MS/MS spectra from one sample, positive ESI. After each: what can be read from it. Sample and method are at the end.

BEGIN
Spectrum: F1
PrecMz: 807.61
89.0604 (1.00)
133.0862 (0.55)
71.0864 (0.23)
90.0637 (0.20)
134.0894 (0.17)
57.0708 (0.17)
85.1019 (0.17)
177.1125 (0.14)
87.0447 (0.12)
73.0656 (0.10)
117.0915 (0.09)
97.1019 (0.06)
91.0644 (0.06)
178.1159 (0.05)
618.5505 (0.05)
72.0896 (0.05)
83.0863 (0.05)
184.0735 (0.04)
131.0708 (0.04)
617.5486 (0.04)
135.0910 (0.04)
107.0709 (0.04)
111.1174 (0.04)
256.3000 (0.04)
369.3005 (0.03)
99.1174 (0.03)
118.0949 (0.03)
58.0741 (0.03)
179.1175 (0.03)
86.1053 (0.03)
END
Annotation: Small ions: 133.0862 C6H13O3+, 117.0915 C6H13O2+, 97.1019 C7H13+, 89.0604 C4H9O2+, 87.0447 C4H7O2+, 85.1019 C6H13+, 73.0656 C4H9O+, 71.0864 C5H11+, 57.0708 C4H9+. Often a marker: 133.0862 (polyethylene glycol unit), 89.0604 (polyethylene glycol unit); isomers are possible. No confident formula. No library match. It comes off at 1380 s.

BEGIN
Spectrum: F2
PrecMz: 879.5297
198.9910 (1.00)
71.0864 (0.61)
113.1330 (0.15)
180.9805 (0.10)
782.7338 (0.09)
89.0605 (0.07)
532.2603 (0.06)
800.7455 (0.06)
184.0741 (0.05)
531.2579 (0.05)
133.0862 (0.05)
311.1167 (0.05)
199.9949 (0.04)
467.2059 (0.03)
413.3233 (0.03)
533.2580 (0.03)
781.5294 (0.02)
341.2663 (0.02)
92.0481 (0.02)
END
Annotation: Small ions: 113.1330 C8H17+, 89.0605 C4H9O2+, 71.0864 C5H11+. No confident formula. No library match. It comes off at 1380 s.

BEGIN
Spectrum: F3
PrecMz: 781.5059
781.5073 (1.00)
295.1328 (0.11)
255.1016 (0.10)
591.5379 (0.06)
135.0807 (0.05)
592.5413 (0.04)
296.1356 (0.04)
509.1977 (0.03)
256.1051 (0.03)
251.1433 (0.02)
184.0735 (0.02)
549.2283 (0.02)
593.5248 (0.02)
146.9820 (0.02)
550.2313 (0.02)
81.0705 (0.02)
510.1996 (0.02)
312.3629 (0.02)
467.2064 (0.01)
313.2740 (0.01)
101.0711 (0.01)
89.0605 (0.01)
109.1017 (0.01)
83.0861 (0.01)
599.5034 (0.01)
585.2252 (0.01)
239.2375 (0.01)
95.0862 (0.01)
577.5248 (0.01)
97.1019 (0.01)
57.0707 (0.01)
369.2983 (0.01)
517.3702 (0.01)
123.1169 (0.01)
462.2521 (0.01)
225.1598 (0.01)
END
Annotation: Small ions: 135.0807 C9H11O+, 123.1169 C9H15+, 109.1017 C8H13+, 101.0711 C4H9N2O+, 97.1019 C7H13+, 95.0862 C7H11+, 89.0605 C4H9O2+, 83.0861 C6H11+, 81.0705 C6H9+, 57.0707 C4H9+. No confident formula. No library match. It comes off at 1382 s.

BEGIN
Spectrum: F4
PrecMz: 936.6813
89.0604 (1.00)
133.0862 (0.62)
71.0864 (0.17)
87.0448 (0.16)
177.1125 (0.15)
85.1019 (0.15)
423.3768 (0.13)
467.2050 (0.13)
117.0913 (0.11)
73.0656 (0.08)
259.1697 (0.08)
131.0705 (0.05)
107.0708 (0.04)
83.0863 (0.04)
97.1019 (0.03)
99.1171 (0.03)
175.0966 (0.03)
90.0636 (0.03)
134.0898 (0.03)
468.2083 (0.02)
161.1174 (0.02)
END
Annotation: Small ions: 133.0862 C6H13O3+, 131.0705 C6H11O3+, 117.0913 C6H13O2+, 89.0604 C4H9O2+, 87.0448 C4H7O2+, 85.1019 C6H13+, 73.0656 C4H9O+, 71.0864 C5H11+. Often a marker: 133.0862 (polyethylene glycol unit), 89.0604 (polyethylene glycol unit); isomers are possible. No confident formula. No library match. It comes off at 1382 s.

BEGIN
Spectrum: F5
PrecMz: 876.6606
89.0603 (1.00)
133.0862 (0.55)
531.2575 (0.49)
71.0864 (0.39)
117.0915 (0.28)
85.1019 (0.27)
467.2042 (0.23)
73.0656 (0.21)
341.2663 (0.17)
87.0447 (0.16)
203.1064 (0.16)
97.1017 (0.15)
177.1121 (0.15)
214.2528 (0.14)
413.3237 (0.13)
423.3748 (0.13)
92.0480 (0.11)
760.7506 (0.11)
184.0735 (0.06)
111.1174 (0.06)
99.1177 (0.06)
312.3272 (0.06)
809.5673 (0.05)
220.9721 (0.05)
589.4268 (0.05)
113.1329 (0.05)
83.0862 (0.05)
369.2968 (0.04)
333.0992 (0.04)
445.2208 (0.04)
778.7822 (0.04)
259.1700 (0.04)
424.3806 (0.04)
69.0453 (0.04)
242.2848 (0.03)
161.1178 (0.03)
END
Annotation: Small ions: 133.0862 C6H13O3+, 117.0915 C6H13O2+, 111.1174 C8H15+, 99.1177 C7H15+, 97.1017 C7H13+, 89.0603 C4H9O2+, 87.0447 C4H7O2+, 85.1019 C6H13+, 73.0656 C4H9O+, 71.0864 C5H11+. Often a marker: 133.0862 (polyethylene glycol unit), 89.0603 (polyethylene glycol unit); isomers are possible. No confident formula. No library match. It comes off at 1383 s.

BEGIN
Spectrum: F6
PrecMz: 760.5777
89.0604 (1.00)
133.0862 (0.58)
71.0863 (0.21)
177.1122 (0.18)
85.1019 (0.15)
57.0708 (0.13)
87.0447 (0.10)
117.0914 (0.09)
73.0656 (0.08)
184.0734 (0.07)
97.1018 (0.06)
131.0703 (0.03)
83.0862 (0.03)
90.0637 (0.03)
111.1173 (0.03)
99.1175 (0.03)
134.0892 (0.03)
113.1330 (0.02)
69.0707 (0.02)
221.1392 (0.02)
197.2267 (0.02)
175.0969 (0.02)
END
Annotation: Small ions: 133.0862 C6H13O3+, 117.0914 C6H13O2+, 97.1018 C7H13+, 89.0604 C4H9O2+, 87.0447 C4H7O2+, 85.1019 C6H13+, 73.0656 C4H9O+, 71.0863 C5H11+, 57.0708 C4H9+. Often a marker: 133.0862 (polyethylene glycol unit), 89.0604 (polyethylene glycol unit); isomers are possible. No confident formula. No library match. It comes off at 1384 s.

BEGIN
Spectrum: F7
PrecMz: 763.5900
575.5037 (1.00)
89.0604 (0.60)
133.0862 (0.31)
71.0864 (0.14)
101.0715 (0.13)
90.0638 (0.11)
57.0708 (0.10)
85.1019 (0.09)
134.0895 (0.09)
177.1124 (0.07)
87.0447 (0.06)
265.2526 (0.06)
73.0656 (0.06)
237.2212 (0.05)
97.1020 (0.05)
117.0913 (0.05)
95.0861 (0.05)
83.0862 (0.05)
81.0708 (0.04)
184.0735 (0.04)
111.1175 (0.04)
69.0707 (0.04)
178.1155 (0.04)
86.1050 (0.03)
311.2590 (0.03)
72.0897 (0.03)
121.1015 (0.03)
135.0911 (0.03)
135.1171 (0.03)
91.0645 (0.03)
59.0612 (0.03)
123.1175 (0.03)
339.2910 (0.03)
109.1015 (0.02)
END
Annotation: Small ions: 133.0862 C6H13O3+, 101.0715 C4H9N2O+, 97.1020 C7H13+, 89.0604 C4H9O2+, 87.0447 C4H7O2+, 85.1019 C6H13+, 73.0656 C4H9O+, 71.0864 C5H11+. Often a marker: 133.0862 (polyethylene glycol unit), 89.0604 (polyethylene glycol unit); isomers are possible. No confident formula. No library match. It comes off at 1384 s.

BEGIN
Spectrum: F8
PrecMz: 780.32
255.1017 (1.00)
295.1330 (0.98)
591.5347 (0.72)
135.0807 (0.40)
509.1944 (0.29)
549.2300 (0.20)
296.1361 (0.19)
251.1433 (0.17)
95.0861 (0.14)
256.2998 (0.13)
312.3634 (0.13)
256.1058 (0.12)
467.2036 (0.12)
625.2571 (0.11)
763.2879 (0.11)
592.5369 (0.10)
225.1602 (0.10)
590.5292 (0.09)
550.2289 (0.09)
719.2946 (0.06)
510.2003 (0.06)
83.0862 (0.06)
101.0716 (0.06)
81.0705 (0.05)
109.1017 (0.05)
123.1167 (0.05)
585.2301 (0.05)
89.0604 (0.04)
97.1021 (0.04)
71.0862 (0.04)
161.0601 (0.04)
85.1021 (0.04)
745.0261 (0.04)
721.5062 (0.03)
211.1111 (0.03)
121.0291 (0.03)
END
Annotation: Small ions: 135.0807 C9H11O+, 101.0716 C4H9N2O+, 95.0861 C7H11+, 83.0862 C6H11+, 81.0705 C6H9+. No confident formula. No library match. It comes off at 1385 s.

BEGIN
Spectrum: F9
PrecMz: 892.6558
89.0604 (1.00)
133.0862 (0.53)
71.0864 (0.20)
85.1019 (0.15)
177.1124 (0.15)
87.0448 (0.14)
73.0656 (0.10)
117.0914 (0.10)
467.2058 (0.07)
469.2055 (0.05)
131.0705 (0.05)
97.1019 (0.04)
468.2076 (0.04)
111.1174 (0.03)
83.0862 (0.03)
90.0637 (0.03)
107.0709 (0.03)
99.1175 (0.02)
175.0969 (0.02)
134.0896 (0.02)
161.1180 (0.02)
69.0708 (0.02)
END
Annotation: Small ions: 133.0862 C6H13O3+, 117.0914 C6H13O2+, 89.0604 C4H9O2+, 87.0448 C4H7O2+, 85.1019 C6H13+, 73.0656 C4H9O+, 71.0864 C5H11+. Often a marker: 133.0862 (polyethylene glycol unit), 89.0604 (polyethylene glycol unit); isomers are possible. No confident formula. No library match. It comes off at 1386 s.

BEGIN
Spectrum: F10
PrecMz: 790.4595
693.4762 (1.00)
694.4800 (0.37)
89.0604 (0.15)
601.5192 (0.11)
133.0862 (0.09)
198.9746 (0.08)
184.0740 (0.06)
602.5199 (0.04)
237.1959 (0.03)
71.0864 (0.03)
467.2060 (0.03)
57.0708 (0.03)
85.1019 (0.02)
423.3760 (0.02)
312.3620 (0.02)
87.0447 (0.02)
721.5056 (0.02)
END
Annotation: Small ions: 133.0862 C6H13O3+, 89.0604 C4H9O2+. No confident formula. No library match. It comes off at 1390 s.

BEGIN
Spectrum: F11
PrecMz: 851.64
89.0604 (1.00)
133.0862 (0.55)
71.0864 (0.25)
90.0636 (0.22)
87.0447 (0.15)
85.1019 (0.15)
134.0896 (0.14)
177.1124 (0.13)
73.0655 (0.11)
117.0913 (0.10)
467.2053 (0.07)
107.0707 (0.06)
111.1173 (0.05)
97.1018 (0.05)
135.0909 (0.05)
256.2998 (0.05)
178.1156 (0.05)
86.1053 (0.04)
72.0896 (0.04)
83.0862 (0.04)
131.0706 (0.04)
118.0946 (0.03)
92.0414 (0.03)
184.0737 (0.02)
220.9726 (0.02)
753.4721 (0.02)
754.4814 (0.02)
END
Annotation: Small ions: 133.0862 C6H13O3+, 117.0913 C6H13O2+, 111.1173 C8H15+, 107.0707 C4H11O3+, 97.1018 C7H13+, 89.0604 C4H9O2+, 87.0447 C4H7O2+, 85.1019 C6H13+, 73.0655 C4H9O+, 71.0864 C5H11+. Often a marker: 133.0862 (polyethylene glycol unit), 89.0604 (polyethylene glycol unit); isomers are possible. No confident formula. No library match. It comes off at 1390 s.

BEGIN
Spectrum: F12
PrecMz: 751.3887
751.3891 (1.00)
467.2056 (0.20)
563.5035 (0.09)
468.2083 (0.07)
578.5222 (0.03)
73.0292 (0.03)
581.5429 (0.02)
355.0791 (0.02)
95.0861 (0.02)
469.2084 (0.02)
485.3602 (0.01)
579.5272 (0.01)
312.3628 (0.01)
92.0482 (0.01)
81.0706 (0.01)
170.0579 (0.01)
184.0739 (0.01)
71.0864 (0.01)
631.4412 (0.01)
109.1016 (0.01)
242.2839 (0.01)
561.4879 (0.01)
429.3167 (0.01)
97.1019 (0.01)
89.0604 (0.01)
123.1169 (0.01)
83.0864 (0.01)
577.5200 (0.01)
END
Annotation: Small ions: 95.0861 C7H11+, 81.0706 C6H9+, 73.0292 C3H5O2+. No confident formula. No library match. It comes off at 1392 s.

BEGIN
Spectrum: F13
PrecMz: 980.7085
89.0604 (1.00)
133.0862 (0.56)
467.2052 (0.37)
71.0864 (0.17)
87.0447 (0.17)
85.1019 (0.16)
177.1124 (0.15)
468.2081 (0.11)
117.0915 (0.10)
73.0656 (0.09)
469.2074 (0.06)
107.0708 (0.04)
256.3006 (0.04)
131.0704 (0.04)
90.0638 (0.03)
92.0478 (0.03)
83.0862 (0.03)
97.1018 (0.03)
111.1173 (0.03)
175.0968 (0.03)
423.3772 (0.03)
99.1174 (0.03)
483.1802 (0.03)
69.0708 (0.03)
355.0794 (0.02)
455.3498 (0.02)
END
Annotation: Small ions: 133.0862 C6H13O3+, 117.0915 C6H13O2+, 89.0604 C4H9O2+, 87.0447 C4H7O2+, 85.1019 C6H13+, 73.0656 C4H9O+, 71.0864 C5H11+. Often a marker: 133.0862 (polyethylene glycol unit), 89.0604 (polyethylene glycol unit); isomers are possible. No confident formula. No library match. It comes off at 1398 s.

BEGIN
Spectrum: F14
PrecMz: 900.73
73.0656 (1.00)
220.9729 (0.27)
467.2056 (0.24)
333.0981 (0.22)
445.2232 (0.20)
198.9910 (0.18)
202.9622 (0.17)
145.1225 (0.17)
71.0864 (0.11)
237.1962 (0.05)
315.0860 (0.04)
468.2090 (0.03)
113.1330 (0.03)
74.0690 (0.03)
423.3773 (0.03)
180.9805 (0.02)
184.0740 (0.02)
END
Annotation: Small ions: 73.0656 C4H9O+, 71.0864 C5H11+. No confident formula. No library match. It comes off at 1398 s.

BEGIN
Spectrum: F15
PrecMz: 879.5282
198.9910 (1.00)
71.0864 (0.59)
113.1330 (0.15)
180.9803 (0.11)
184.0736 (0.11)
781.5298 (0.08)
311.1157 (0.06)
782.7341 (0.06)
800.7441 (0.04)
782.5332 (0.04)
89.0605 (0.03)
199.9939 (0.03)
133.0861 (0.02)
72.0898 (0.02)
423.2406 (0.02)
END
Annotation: Small ions: 113.1330 C8H17+, 71.0864 C5H11+. No confident formula. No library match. It comes off at 1400 s.

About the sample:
Source: Nostoc punctiforme
Acquired on: Q Exactive
Preparation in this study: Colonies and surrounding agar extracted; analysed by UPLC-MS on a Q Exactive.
Strain: ATCC 29133 (PCC 73102)
Genotype: pks2 knockout
Data set: Nostoc punctiforme ATCC 29133
